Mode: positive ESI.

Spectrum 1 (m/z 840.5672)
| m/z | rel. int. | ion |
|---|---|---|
| 87.0447 | 11 | C4H7O2+ |
| 89.0605 | 40 | C4H9O2+ |
| 131.0706 | 15 | C6H11O3+ |
| 133.0858 | 100 |  |
| 134.0899 | 7 |  |
| 175.0962 | 18 | C8H15O4+ |
| 177.1123 | 51 | C8H17O4+ |
| 219.1222 | 8 | C10H19O5+ |
| 221.1378 | 13 | C10H21O5+ |
| 259.2061 | 8 | C18H27O+ |
| 265.1640 | 8 | C12H25O6+ |
| 757.4694 | 8 |  |
| 823.5417 | 9 | C42H79O15+ (loss of NH3) |
| 840.5661 | 38 | precursor |
Identity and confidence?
Tentatively Triton X-100.14, CC(C)(C)CC(C)(C)c1ccc(OCCOCCOCCOCCOCCOCCOCCOCCOCCOCCOCCOCCOCCOCCO)cc1 (C42H78O15, [M+NH4]+). (p = 0.55). Retention time: 5.1 min.
Ranked candidates for C42H78O15 [M+NH4]+: Triton X-100.14, CC(C)(C)CC(C)(C)c1ccc(OCCOCCOCCOCCOCCOCCOCCOCCOCCOCCOCCOCCOCCOCCO)cc1 (55%); CCCCCCCCc1ccc(OCCOCCOCCOCCOCCOCCOCCOCCOCCOCCOCCOCCOCCOCCO)cc1 (12%); none of these (33%)

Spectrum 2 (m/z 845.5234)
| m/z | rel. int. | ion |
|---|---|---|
| 89.0602 | 1 | C4H9O2+ |
| 131.0704 | 1 | C6H11O3+ |
| 133.0857 | 3 |  |
| 134.0889 | 1 |  |
| 175.0967 | 1 | C8H15O4+ |
| 177.1132 | 1 | C8H17O4+ |
| 178.1144 | 1 |  |
| 311.1270 | 1 |  |
| 842.5791 | 1 |  |
| 845.5236 | 100 | precursor |
What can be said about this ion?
Tentatively Triton X-100.14, CC(C)(C)CC(C)(C)c1ccc(OCCOCCOCCOCCOCCOCCOCCOCCOCCOCCOCCOCCOCCOCCO)cc1 (C42H78O15, [M+Na]+). Another ion of the same compound would help confirm this. (p = 0.53). Retention time: 5.1 min.

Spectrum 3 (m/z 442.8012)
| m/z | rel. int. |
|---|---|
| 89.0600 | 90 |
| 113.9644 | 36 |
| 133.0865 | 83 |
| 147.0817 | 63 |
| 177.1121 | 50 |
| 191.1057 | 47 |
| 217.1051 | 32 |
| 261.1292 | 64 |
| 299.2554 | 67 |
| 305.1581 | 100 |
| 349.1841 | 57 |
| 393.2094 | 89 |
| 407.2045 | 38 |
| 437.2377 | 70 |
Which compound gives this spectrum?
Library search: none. No formula scored well. By mass alone: 89.0600 C4H9O2+. Possible markers: 89.0600 (polyethylene glycol unit). Retention time: 5.1 min.

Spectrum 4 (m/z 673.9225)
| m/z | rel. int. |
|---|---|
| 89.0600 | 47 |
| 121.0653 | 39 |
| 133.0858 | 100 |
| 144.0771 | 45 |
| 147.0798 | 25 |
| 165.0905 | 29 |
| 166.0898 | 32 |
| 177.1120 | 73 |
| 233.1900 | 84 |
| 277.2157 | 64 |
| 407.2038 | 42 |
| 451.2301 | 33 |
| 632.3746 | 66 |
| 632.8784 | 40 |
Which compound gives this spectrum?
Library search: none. No formula scored well. By mass alone: 89.0600 C4H9O2+. Possible markers: 89.0600 (polyethylene glycol unit). Retention time: 6.1 min.

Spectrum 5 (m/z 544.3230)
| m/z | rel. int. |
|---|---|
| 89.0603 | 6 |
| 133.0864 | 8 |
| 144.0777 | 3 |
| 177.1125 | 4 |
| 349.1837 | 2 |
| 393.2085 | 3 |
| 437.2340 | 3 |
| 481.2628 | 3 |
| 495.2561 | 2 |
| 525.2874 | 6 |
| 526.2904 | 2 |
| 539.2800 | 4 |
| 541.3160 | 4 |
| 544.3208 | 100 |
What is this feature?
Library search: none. No formula scored well. By mass alone: 89.0603 C4H9O2+. Possible markers: 89.0603 (polyethylene glycol unit). Retention time: 5.0 min.

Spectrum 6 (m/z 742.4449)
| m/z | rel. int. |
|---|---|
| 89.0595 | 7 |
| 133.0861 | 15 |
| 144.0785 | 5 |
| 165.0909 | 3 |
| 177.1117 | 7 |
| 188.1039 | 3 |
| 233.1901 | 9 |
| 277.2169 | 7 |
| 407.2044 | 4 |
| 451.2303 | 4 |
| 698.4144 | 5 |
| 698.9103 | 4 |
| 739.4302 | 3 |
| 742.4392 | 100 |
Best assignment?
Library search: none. No formula scored well. By mass alone: 89.0595 C4H9O2+. Possible markers: 89.0595 (polyethylene glycol unit). Retention time: 6.0 min.

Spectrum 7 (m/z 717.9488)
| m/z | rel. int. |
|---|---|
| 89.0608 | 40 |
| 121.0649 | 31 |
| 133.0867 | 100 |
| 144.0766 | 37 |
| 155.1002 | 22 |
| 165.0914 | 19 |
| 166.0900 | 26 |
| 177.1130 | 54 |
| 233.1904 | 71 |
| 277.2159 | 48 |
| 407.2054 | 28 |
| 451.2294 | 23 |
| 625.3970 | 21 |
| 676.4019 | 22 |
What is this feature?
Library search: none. No formula scored well. By mass alone: 89.0608 C4H9O2+. Possible markers: 89.0608 (polyethylene glycol unit). Retention time: 6.0 min.

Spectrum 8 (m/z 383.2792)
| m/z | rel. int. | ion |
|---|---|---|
| 89.0607 | 11 |  |
| 93.0699 | 12 | C7H9+ |
| 119.0498 | 4 | C8H7O+ |
| 121.0651 | 100 | C8H9O+ |
| 122.0681 | 8 |  |
| 133.0865 | 11 |  |
| 147.0811 | 14 | C10H11O+ |
| 165.0910 | 35 | C10H13O2+ |
| 209.1178 | 6 | C12H17O3+ (loss of C10H22O2) |
| 233.1898 | 23 | C16H25O+ (loss of C6H14O4) |
| 271.1531 | 9 | C14H23O5+ (loss of C8H16) |
| 277.2187 | 5 | C18H29O2+ (loss of C4H10O3) |
Annotation?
Tentatively Triton X-45(n=4), CC(C)(C)CC(C)(C)c1ccc(OCCOCCOCCOCCO)cc1 (C22H38O5, [M+H]+). (p = 0.69). Retention time: 6.4 min.
Ranked candidates for C22H38O5 [M+H]+: Triton X-45(n=4), CC(C)(C)CC(C)(C)c1ccc(OCCOCCOCCOCCO)cc1 (69%); none of these (31%)

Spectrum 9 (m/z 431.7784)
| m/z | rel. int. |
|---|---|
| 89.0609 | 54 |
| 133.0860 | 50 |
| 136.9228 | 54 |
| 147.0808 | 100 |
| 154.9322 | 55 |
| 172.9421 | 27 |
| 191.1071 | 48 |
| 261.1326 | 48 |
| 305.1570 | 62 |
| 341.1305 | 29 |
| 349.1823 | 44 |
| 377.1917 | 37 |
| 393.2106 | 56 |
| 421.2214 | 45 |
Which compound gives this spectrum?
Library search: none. No formula scored well. By mass alone: 89.0609 C4H9O2+. Possible markers: 89.0609 (polyethylene glycol unit). Retention time: 5.1 min.

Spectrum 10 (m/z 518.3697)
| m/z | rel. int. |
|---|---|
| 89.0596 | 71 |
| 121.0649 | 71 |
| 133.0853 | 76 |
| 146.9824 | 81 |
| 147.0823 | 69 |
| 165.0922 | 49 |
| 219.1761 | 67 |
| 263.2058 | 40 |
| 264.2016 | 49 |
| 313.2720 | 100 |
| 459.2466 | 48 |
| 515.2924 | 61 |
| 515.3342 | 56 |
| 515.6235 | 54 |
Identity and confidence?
Best ion formula, uncertain: C27H52NO8+. Retention time: 6.0 min.

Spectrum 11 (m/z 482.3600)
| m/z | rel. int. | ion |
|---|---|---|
| 86.0987 | 5 |  |
| 87.1002 | 5 |  |
| 104.1076 | 100 | C5H14NO+ |
| 105.1109 | 10 |  |
| 124.9983 | 22 |  |
| 165.0903 | 5 | C10H13O2+ |
| 166.0695 | 6 |  |
| 184.0736 | 73 | C5H15NO4P+ |
| 313.2793 | 5 |  |
| 479.2931 | 5 |  |
| 482.3603 | 40 | precursor |
What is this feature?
Likely the lipid LPC O-16:0 (C24H52NO6P, [M+H]+). (p = 0.72). Retention time: 6.5 min.

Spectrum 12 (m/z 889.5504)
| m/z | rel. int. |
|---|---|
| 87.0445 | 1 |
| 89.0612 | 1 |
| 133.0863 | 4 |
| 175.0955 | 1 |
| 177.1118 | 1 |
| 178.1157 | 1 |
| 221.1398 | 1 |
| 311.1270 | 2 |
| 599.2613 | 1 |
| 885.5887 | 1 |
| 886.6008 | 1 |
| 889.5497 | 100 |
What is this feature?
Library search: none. No formula scored well. By mass alone: 89.0612 C4H9O2+, 87.0445 C4H7O2+. Possible markers: 89.0612 (polyethylene glycol unit). Retention time: 5.1 min.

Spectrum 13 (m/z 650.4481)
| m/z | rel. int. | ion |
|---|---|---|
| 89.0595 | 30 | C4H9O2+ |
| 133.0866 | 92 |  |
| 134.0910 | 21 |  |
| 147.0787 | 29 |  |
| 165.0910 | 26 | C10H13O2+ |
| 177.1135 | 40 | C8H17O4+ |
| 219.1730 | 78 | C15H23O+ |
| 245.1883 | 22 |  |
| 263.2011 | 100 | C17H27O2+ |
| 264.2029 | 26 |  |
| 307.2278 | 19 | C19H31O3+ |
| 478.2830 | 23 |  |
| 633.4227 | 58 | C33H61O11+ (loss of NH3) |
| 650.4515 | 28 | precursor |
Identity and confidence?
[M+NH4]+ of C33H60O11; a weak lead is CCCCCCCCOc1ccc(COCCOCCOCCOCCOCCOCCOCCOCCOCCO)cc1 or something close to it. (p = 0.51). Retention time: 5.9 min.

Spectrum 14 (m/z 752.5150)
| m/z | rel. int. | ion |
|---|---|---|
| 87.0445 | 10 | C4H7O2+ |
| 89.0602 | 34 | C4H9O2+ |
| 131.0702 | 10 | C6H11O3+ |
| 133.0861 | 100 |  |
| 134.0892 | 8 |  |
| 175.0966 | 24 | C8H15O4+ |
| 177.1120 | 57 | C8H17O4+ |
| 219.1253 | 8 |  |
| 221.1373 | 19 | C10H21O5+ |
| 265.1637 | 9 | C12H25O6+ |
| 669.4171 | 47 |  |
| 670.4200 | 21 |  |
| 735.4905 | 11 | C38H71O13+ (loss of NH3) |
| 752.5113 | 21 | precursor |
Best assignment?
Best ion formula, uncertain: C38H74NO13+. The call may need more than this one scan. (p = 0.56). Retention time: 5.2 min.
Ranked candidates for C38H70O13 [M+NH4]+: CC(C)(C)CC(C)(C)c1ccc(OCCOCCOCCOCCOCCOCCOCCOCCOCCOCCOCCOCCO)cc1 (28%); CCCCCCCCc1ccc(OCCOCCOCCOCCOCCOCCOCCOCCOCCOCCOCCOCCO)cc1 (8%); none of these (64%)

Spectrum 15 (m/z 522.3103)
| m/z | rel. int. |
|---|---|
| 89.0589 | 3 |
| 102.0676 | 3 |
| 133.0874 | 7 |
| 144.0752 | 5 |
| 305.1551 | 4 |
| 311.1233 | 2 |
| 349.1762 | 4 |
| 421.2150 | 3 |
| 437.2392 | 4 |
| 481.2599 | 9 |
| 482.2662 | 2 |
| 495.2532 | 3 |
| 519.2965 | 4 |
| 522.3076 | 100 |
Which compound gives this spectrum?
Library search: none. No formula scored well. By mass alone: 89.0589 C4H9O2+. Possible markers: 89.0589 (polyethylene glycol unit). Retention time: 5.3 min.

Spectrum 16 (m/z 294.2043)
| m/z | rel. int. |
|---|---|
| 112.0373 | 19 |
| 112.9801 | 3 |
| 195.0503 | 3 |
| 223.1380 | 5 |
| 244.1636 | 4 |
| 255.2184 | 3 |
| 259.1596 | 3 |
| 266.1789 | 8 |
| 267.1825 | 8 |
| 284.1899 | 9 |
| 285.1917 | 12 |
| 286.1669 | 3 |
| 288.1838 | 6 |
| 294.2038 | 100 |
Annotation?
Likely N-Dodecanoyl-N-methylglycine, CCCCCCCCCCCC(=O)N(C)CC(=O)O or a close isomer (C15H29NO3, [M+Na]+). Retention time: 5.6 min.

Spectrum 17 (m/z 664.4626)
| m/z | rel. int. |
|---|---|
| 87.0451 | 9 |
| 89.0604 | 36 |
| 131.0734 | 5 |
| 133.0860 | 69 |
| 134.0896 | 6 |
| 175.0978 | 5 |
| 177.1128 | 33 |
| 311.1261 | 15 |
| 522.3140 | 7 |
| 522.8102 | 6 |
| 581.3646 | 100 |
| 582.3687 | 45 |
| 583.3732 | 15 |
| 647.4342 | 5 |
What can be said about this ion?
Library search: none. No formula scored well. By mass alone: 89.0604 C4H9O2+, 87.0451 C4H7O2+. Possible markers: 89.0604 (polyethylene glycol unit). Retention time: 5.2 min.

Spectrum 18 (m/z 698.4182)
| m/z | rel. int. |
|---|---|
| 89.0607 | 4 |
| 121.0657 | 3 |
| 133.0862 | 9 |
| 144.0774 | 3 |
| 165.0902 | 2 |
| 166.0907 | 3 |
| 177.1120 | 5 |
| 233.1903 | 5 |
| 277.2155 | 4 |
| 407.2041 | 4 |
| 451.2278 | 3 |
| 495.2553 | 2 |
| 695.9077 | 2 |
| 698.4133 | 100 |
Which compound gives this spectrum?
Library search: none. No formula scored well. By mass alone: 89.0607 C4H9O2+. Possible markers: 89.0607 (polyethylene glycol unit). Retention time: 6.0 min.

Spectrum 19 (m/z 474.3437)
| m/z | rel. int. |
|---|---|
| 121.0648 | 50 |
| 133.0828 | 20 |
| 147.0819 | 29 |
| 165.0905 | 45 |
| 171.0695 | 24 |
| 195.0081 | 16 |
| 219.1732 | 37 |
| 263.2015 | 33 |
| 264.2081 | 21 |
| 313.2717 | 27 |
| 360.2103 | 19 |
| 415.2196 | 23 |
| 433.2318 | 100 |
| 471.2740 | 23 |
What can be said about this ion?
Composition C25H48NO7+; not identified further. Retention time: 6.0 min.

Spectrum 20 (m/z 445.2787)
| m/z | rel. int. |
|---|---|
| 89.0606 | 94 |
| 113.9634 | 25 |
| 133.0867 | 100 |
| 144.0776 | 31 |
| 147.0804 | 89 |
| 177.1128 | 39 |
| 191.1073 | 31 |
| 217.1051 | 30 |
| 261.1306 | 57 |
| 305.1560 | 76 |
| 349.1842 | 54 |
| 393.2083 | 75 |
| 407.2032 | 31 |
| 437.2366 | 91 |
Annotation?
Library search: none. No formula scored well. By mass alone: 89.0606 C4H9O2+. Possible markers: 89.0606 (polyethylene glycol unit). Retention time: 5.0 min.

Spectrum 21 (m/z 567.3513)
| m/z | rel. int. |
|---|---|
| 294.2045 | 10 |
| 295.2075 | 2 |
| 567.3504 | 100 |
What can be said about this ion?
Ion C29H52NaO9+, likely [M+Na]+ of C29H52O9; structure open. Class: Benzene and substituted derivatives. Another ion of the same compound would help confirm this. (p = 0.92). Retention time: 5.9 min.

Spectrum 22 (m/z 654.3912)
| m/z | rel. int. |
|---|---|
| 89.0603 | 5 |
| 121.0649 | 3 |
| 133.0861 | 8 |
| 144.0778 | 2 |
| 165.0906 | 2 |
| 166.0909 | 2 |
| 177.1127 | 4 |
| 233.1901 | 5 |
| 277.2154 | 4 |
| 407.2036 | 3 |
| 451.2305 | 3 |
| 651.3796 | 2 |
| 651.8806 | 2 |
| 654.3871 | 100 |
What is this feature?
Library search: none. No formula scored well. By mass alone: 89.0603 C4H9O2+. Possible markers: 89.0603 (polyethylene glycol unit). Retention time: 6.1 min.

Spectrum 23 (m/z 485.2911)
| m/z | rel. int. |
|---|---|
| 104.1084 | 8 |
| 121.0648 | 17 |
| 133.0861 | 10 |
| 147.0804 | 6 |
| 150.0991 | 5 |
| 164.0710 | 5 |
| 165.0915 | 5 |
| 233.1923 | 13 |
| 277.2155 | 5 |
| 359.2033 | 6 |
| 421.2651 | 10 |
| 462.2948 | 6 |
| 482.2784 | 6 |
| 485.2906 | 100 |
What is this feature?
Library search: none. No formula scored well. By mass alone: 104.1084 C5H14NO+. Possible markers: 104.1084 (choline). Retention time: 6.6 min.

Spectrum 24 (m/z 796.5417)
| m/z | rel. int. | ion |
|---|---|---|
| 87.0453 | 8 | C4H7O2+ |
| 89.0602 | 41 | C4H9O2+ |
| 131.0703 | 17 | C6H11O3+ |
| 133.0859 | 100 |  |
| 175.0963 | 19 | C8H15O4+ |
| 177.1122 | 57 | C8H17O4+ |
| 219.1215 | 8 | C10H19O5+ |
| 221.1371 | 14 | C10H21O5+ |
| 259.2064 | 9 | C18H27O+ |
| 265.1643 | 8 | C12H25O6+ |
| 713.4463 | 22 |  |
| 714.4482 | 9 |  |
| 779.5097 | 10 |  |
| 796.5405 | 24 | precursor |
Which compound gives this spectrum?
Best ion formula, uncertain: C40H78NO14+. (p = 0.56). Retention time: 5.1 min.
Ranked candidates for C40H74O14 [M+NH4]+: CCCCCCCCc1ccc(OCCOCCOCCOCCOCCOCCOCCOCCOCCOCCOCCOCCOCCO)cc1 (10%); Triton X-100.13, CC(C)(C)CC(C)(C)c1ccc(OCCOCCOCCOCCOCCOCCOCCOCCOCCOCCOCCOCCOCCO)cc1 (7%); none of these (83%)

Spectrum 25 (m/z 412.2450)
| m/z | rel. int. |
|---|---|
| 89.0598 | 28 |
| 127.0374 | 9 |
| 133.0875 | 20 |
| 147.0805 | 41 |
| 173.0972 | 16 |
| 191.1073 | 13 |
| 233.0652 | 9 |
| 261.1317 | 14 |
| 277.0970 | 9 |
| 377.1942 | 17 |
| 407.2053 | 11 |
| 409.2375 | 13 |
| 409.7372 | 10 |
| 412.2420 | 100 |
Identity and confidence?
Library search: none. No formula scored well. By mass alone: 89.0598 C4H9O2+. Possible markers: 89.0598 (polyethylene glycol unit). Retention time: 5.2 min.

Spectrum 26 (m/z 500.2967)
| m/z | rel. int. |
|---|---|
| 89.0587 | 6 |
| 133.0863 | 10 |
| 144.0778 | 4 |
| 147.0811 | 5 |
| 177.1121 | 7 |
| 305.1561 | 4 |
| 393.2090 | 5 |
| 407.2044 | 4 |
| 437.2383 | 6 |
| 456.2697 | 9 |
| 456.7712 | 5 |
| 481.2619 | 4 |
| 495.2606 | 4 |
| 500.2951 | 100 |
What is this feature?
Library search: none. No formula scored well. By mass alone: 89.0587 C4H9O2+. Possible markers: 89.0587 (polyethylene glycol unit). Retention time: 5.4 min.

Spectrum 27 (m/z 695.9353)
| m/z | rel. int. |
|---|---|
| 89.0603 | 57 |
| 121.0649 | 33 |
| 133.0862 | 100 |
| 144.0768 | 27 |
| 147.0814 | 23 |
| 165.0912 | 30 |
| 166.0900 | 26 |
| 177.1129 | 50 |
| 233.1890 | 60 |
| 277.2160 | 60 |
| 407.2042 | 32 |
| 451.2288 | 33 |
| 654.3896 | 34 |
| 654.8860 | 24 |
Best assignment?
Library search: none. No formula scored well. By mass alone: 89.0603 C4H9O2+. Possible markers: 89.0603 (polyethylene glycol unit). Retention time: 6.0 min.

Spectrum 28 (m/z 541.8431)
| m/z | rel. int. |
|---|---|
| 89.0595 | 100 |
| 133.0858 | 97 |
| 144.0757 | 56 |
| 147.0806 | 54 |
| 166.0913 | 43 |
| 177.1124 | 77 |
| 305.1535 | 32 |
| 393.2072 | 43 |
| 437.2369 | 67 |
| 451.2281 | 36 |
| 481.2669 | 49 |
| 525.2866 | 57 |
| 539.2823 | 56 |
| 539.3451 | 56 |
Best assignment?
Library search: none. No formula scored well. By mass alone: 144.0757 C5H10N3O2+, 89.0595 C4H9O2+. Possible markers: 89.0595 (polyethylene glycol unit). Retention time: 5.3 min.

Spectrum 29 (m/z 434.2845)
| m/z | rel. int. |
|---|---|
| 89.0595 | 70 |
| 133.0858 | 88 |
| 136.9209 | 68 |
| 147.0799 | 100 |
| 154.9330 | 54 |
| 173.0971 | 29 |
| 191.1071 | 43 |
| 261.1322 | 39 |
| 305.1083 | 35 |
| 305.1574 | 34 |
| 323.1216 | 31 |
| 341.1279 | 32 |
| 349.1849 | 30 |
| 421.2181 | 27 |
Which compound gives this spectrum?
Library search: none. No formula scored well. By mass alone: 89.0595 C4H9O2+. Possible markers: 89.0595 (polyethylene glycol unit). Retention time: 5.0 min.

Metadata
Source: Homo sapiens
Instrument: maXis
Preparation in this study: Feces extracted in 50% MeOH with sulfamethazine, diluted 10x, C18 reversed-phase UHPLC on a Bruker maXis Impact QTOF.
Treatment: with buffer
Method: C18 RP-UHPLC, Bruker maXis Impact
Clinical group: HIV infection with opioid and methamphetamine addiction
Material: feces
Extract: 50% methanol
Title: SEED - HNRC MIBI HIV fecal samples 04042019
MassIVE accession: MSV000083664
